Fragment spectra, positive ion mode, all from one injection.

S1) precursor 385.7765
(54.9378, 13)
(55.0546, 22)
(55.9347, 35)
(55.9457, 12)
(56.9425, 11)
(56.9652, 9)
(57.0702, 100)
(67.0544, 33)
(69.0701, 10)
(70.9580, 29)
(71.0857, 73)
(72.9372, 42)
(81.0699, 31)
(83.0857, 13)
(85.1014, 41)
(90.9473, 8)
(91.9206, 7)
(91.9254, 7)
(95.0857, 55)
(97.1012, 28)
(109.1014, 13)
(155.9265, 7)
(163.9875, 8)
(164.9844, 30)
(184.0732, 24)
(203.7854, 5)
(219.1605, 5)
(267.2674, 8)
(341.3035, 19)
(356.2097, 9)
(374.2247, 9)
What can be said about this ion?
Small ions: 109.1014 C8H13+, 97.1012 C7H13+, 95.0857 C7H11+, 85.1014 C6H13+, 83.0857 C6H11+, 81.0699 C6H9+, 71.0857 C5H11+, 69.0701 C5H9+, 67.0544 C5H7+, 57.0702 C4H9+, 55.0546 C4H7+. Retention time: 779 s.

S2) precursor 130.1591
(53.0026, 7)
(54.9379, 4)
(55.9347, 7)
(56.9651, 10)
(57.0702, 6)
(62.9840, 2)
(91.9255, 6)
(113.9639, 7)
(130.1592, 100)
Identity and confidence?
Ion formula probably C8H20N+. Retention time: 780 s.

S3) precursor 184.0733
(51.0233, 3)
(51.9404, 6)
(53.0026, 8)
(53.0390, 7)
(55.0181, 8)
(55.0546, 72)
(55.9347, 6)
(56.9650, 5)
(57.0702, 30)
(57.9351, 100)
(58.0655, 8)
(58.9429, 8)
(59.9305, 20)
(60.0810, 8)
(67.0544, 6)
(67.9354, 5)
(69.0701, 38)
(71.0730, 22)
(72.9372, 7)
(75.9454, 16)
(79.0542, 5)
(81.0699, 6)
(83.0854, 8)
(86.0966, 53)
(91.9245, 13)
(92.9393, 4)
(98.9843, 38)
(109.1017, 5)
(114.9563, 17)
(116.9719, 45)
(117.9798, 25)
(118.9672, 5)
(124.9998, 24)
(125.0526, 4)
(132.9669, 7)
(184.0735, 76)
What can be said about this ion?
Composition C5H15NO4P+; not identified further. This scan alone may not settle the call. Retention time: 780 s.
Peak formulas, by exact mass: 53.0026: C3HO+ | 53.0390: C4H5+ | 55.0181: C3H3O+ | 55.0546: C4H7+ | 57.0702: C4H9+ | 58.0655: C3H8N+ | 60.0810: C3H10N+ | 67.0544: C5H7+ | 69.0701: C5H9+ | 86.0966: C5H12N+ (loss of H3PO4) | 98.9843: H4O4P+ (loss of C5H11N) | 124.9998: C2H6O4P+ (loss of C3H9N) | 184.0735: precursor
Possible structures (probability): Phosphocholine, C[N+](C)(C)CCOP(=O)([O-])O as [M]+ 0.09 | trimethyl(1-phosphonooxyethyl)azanium, CC(OP(=O)(O)O)[N+](C)(C)C as [M]+ 0.04 | something else 0.87

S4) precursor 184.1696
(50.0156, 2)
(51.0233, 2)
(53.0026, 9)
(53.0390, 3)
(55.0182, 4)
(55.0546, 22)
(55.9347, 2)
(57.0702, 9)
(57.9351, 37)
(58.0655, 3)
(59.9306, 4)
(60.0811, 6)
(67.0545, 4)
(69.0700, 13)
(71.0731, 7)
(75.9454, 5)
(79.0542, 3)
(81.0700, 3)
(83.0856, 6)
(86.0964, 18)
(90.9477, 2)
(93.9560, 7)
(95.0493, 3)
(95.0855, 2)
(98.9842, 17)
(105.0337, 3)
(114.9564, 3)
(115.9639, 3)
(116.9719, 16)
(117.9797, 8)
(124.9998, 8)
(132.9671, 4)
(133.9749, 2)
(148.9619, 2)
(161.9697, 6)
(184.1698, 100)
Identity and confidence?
Ion formula probably C11H22NO+. Retention time: 781 s.

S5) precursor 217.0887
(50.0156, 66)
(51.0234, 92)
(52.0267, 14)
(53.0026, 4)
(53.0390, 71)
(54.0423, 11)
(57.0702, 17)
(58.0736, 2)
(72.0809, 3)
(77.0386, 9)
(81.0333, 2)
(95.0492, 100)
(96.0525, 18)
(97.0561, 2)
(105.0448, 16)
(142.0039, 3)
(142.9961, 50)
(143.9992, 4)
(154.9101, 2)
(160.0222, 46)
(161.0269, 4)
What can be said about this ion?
Small ions: 95.0492 C6H7O+, 57.0702 C4H9+, 53.0390 C4H5+, 51.0234 C4H3+. Ranked ion formulas (unconfirmed): C10H17O3S+, score 0.14. Retention time: 782 s.

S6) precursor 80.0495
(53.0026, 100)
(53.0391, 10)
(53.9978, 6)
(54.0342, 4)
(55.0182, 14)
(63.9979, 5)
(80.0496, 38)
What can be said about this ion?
Ion formula probably C5H6N+. The call may need more than this one scan. Much of the strong signal is not assigned to this ion. Retention time: 783 s.

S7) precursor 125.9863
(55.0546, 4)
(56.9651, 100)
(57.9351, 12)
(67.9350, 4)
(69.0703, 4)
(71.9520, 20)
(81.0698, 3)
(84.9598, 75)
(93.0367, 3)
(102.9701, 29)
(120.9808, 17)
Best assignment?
Likely inorganic or metal-containing ion. Retention time: 783 s.

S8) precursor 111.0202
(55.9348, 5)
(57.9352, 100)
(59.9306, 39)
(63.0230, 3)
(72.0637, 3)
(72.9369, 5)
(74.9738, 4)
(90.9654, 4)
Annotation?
Likely inorganic or metal-containing ion. Retention time: 784 s.

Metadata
Organism: Homo sapiens
MS platform: Q Exactive
Material: plasma
Clinical group: first episode psychosis
Data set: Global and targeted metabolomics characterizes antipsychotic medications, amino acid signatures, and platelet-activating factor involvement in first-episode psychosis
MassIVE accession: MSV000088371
